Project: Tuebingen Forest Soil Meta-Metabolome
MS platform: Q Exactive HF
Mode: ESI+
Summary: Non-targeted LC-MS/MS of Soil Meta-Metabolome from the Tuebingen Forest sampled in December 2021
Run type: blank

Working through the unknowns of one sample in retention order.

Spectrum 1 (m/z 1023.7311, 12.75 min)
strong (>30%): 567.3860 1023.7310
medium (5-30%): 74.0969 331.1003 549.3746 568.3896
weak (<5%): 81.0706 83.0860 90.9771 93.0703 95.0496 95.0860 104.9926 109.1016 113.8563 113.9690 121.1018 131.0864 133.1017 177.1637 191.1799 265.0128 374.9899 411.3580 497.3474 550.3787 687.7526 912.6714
Small ions: 121.1018 C9H13+, 109.1016 C8H13+, 95.0860 C7H11+, 93.0703 C7H9+, 83.0860 C6H11+, 81.0706 C6H9+, 74.0969 C4H12N+.

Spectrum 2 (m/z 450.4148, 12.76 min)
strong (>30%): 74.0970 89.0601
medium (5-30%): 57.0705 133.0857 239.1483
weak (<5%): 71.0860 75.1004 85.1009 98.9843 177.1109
Ion formula probably C25H56NO5+.
Annotated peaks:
57.0705 C4H9+

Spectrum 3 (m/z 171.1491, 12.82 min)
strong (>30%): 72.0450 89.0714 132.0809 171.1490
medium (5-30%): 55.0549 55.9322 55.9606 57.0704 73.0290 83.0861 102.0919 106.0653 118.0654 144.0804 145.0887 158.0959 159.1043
Ion C9H19N2O+, likely [M+H]+ of C9H18N2O; structure open.
Annotated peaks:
171.1490 C9H19N2O+ (precursor)
102.0919 C5H12NO+ (loss of C4H7N)
89.0714 C3H9N2O+ (loss of C6H10)
83.0861 C6H11+ (loss of C3H8N2O)
72.0450 C3H6NO+ (loss of C6H13N)
57.0704 C4H9+
55.0549 C4H7+
Chance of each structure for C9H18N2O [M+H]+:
3-Cyclohexyl-1,1-dimethylurea, CN(C)C(=O)NC1CCCCC1, p=0.16
not listed, p=0.84

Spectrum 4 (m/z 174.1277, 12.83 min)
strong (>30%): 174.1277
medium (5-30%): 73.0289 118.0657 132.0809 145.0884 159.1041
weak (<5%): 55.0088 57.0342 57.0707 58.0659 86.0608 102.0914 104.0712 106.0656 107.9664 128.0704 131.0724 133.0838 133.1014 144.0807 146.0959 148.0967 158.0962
[M+H]+ of C12H15N, probably 2,2,4-Trimethyl-1,2-dihydroquinoline, CC1=CC(C)(C)Nc2ccccc21.
Annotated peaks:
174.1277 C12H16N+ (precursor)
159.1041 C11H13N+•
158.0962 C11H12N+ (loss of CH4)
146.0959 C10H12N+ (loss of C2H4)
145.0884 C10H11N+•
144.0807 C10H10N+ (loss of C2H6)
133.1014 C10H13+ (loss of C2H3N)
132.0809 C9H10N+ (loss of C3H6)
118.0657 C8H8N+ (loss of C4H8)
106.0656 C7H8N+ (loss of C5H8)
58.0659 C3H8N+
57.0707 C4H9+
Chance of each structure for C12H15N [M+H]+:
2,2,4-Trimethyl-1,2-dihydroquinoline, CC1=CC(C)(C)Nc2ccccc21, p=0.73
not listed, p=0.27

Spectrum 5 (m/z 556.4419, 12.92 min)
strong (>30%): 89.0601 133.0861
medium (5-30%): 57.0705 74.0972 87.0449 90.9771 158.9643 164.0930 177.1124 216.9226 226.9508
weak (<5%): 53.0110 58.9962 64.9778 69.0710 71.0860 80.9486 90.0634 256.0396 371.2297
Tentatively Octaethylene glycol monododecyl ether, CCCCCCCCCCCCOCCOCCOCCOCCOCCOCCOCCOCCO or a related isomer (C28H58O9, [M+NH4]+).
Annotated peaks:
371.2297 C16H35O9+
177.1124 C8H17O4+
164.0930 C6H14NO4+
133.0861 C6H13O3+
89.0601 C4H9O2+
87.0449 C4H7O2+
57.0705 C4H9+
Chance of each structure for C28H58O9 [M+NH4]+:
Octaethylene glycol monododecyl ether, CCCCCCCCCCCCOCCOCCOCCOCCOCCOCCOCCOCCO, p=0.42
not listed, p=0.58

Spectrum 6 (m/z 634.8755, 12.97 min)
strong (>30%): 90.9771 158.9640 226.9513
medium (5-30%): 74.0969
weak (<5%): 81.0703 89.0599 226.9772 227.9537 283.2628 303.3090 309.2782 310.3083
Likely inorganic or metal-containing ion.

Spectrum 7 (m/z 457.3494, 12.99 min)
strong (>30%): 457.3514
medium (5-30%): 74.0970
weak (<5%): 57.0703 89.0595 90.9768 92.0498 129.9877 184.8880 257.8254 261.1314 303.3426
Small ions: 92.0498 C6H6N+, 89.0595 C4H9O2+, 74.0970 C4H12N+, 57.0703 C4H9+.

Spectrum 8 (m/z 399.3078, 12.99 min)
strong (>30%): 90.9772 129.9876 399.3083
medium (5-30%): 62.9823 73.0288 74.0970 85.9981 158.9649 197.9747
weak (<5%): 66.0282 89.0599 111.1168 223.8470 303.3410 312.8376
Small ions: 89.0599 C4H9O2+, 74.0970 C4H12N+, 73.0288 C3H5O2+.

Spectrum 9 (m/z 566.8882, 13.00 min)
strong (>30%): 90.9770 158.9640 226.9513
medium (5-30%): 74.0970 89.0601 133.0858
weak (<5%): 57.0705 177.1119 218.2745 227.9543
Likely inorganic or metal-containing ion.

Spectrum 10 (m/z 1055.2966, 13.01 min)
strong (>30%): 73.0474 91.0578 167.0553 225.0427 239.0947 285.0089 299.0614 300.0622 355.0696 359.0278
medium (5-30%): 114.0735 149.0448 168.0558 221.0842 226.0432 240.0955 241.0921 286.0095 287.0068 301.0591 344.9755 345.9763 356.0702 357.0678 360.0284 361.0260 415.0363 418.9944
Likely siloxane background ion.

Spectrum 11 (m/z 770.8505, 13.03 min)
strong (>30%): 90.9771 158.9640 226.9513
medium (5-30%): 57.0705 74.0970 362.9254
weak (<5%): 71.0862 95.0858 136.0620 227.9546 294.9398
Small ions: 74.0970 C4H12N+, 57.0705 C4H9+.

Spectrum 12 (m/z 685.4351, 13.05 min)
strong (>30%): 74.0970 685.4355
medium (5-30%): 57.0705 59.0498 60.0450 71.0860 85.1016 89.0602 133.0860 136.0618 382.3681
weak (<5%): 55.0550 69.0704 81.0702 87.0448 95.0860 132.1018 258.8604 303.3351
The ion is C42H63NaO4P+. This ion alone may not settle the call.

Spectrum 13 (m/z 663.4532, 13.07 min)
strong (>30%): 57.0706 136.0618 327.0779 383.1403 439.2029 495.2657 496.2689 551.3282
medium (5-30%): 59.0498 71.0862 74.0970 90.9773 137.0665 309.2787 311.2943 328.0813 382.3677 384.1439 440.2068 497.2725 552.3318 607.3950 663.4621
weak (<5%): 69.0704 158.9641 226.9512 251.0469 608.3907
[M+H]+ of C42H63O4P, probably Tris(2,4-di-tert-butylphenyl)phosphate, CC(C)(C)c1ccc(OP(=O)(Oc2ccc(C(C)(C)C)cc2C(C)(C)C)Oc2ccc(C(C)(C)C)cc2C(C)(C)C)c(C(C)(C)C)c1.

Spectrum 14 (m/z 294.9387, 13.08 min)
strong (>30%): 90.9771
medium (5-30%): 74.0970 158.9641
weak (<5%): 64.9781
Likely inorganic or metal-containing ion.

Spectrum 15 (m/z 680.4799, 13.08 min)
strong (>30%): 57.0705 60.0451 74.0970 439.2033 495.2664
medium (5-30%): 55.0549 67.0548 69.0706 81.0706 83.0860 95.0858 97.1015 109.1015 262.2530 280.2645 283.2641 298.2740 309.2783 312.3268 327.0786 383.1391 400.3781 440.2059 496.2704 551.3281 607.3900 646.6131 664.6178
The ion is C42H67NO4P+. A better scan would help confirm this.
Annotated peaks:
495.2664 C30H40O4P+
327.0786 C18H16O4P+
312.3268 C20H42NO+
280.2645 C18H34NO+
262.2530 C18H32N+
109.1015 C8H13+
97.1015 C7H13+
95.0858 C7H11+
83.0860 C6H11+
81.0706 C6H9+
69.0706 C5H9+
67.0548 C5H7+
57.0705 C4H9+
55.0549 C4H7+

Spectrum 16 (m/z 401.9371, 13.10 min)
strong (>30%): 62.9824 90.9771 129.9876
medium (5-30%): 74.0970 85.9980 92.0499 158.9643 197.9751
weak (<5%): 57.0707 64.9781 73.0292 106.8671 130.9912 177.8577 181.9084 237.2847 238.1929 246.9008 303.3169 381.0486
Likely inorganic or metal-containing ion.

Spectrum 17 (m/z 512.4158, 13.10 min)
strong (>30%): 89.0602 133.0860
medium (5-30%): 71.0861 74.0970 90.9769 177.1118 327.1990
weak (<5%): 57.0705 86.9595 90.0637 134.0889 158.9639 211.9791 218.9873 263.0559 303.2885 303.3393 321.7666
Tentatively Dodecylheptaglycol, CCCCCCCCCCCCOCCOCCOCCOCCOCCOCCOCCO or a related isomer (C26H54O8, [M+NH4]+). Likely class: Organooxygen compounds.
Annotated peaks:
177.1118 C8H17O4+
133.0860 C6H13O3+
89.0602 C4H9O2+
71.0861 C5H11+
57.0705 C4H9+
Chance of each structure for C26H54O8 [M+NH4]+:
Dodecylheptaglycol, CCCCCCCCCCCCOCCOCCOCCOCCOCCOCCOCCO, p=0.58
not listed, p=0.42

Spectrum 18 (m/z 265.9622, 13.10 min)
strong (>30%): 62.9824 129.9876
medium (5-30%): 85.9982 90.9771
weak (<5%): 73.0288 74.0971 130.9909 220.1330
Likely inorganic or metal-containing ion.

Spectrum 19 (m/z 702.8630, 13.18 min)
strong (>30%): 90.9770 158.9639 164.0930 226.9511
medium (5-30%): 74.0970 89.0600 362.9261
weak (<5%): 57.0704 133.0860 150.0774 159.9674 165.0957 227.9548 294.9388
Small ions: 89.0600 C4H9O2+, 74.0970 C4H12N+.
